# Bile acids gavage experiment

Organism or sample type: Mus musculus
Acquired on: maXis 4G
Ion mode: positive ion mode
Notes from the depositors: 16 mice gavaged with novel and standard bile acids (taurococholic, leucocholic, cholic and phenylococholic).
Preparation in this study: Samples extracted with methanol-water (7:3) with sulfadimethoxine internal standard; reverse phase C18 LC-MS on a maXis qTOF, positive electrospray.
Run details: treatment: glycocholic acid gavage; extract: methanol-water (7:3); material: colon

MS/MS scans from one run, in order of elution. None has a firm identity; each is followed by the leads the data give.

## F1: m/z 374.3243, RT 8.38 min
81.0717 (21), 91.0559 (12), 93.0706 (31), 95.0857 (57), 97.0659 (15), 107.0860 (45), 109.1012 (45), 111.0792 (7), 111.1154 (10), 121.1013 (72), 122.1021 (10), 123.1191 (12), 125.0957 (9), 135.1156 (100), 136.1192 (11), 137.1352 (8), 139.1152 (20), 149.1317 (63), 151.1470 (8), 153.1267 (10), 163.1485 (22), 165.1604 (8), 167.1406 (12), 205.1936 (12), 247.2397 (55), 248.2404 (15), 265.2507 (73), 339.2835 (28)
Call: Composition C21H44NO4+; not identified further.

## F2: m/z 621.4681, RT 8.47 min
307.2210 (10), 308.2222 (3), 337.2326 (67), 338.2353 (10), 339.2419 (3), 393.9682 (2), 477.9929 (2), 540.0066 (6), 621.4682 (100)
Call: Tentative composition C35H66NaO7+. A better scan would help confirm this.

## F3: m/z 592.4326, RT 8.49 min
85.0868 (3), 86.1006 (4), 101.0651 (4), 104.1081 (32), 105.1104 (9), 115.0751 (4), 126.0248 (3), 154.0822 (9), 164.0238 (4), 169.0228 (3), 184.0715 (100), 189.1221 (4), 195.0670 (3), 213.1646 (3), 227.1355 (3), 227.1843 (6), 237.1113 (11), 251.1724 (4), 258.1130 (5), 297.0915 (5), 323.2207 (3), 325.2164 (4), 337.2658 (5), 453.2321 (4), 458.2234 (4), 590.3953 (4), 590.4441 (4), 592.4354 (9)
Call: Tentative composition C31H63NO7P+. A better scan would help confirm this.

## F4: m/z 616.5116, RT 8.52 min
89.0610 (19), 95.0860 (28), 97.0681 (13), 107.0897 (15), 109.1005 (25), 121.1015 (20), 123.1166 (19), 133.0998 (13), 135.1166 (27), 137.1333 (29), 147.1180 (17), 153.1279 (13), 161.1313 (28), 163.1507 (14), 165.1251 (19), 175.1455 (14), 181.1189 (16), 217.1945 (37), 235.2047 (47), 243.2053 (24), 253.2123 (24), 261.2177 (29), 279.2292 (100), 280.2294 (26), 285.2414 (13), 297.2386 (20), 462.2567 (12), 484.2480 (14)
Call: Tentative composition C35H70NO7+. A better scan would help confirm this.

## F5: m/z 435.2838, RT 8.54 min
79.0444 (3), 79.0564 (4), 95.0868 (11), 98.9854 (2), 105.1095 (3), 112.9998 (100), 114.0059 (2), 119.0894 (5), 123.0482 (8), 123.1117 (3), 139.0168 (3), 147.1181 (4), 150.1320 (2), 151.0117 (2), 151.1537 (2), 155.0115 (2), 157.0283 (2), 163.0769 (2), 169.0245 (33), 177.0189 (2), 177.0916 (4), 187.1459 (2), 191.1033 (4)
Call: Tentative composition C22H44O6P+. A better scan would help confirm this.
Structure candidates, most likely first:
  0.15 CCCCCCCCCCCCCCCCCC(=O)OCC(O)COP(=O)(O)OC as [M+H-H2O]+
  0.05 (4-octadecanoyloxy-3-oxobutyl)phosphonic acid, CCCCCCCCCCCCCCCCCC(=O)OCC(=O)CCP(=O)(O)O as [M+H]+
  0.03 18-[hydroxy(methoxy)phosphoryl]oxyoctadecyl prop-2-enoate, C=CC(=O)OCCCCCCCCCCCCCCCCCCOP(=O)(O)OC as [M+H]+
  0.77 none of these
Annotated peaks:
  112.9998 CH6O4P+

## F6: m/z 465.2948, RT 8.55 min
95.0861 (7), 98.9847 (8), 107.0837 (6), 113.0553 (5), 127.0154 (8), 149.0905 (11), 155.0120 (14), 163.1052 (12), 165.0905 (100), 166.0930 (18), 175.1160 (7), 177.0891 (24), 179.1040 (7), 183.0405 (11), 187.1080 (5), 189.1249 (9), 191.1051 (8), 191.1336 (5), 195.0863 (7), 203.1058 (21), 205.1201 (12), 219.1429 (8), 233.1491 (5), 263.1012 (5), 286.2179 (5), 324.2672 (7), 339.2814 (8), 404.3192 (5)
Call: C23H46O7P+; most likely C23H45O7P as [M+H]+. No structure assigned. Class: Glycerophospholipids. A better scan would help confirm this.
Structure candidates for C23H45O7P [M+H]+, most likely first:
  0.42 CCCCCCCCC=CCCCCCCCC(=O)OCC(O)COP(=O)(O)OCC
  0.08 CCCCCCCCC=CCCCCCCCC(=O)OCC(O)COP(=O)(OC)OC
  0.50 none of these
Annotated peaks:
  95.0861 C7H11+
  98.9847 H4O4P+
  127.0154 C2H8O4P+
  165.0905 C10H13O2+
  203.1058 C13H15O2+

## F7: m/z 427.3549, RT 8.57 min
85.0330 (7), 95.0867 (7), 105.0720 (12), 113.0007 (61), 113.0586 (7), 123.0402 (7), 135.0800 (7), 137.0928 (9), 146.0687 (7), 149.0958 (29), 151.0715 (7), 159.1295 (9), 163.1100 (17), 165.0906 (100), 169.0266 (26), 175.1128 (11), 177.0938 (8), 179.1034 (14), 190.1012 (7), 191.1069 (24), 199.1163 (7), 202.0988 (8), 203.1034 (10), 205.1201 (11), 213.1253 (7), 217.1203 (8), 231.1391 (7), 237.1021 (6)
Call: Composition C29H47O2+; not identified further.

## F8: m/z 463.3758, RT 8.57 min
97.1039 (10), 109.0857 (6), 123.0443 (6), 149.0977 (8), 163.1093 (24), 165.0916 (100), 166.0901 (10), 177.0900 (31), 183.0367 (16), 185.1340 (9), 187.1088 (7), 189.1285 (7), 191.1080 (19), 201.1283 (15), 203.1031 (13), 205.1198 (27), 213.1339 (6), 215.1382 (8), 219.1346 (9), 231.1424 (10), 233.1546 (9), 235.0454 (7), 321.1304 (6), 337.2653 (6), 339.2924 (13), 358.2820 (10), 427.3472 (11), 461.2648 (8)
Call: [M+H]+ of C29H50O4; a weak lead is Cc1c(C)c2c(c(C)c1O)CCC(C)(CCCC(C)CCCC(C)(O)CCCC(C)(C)O)O2 or something close to it.
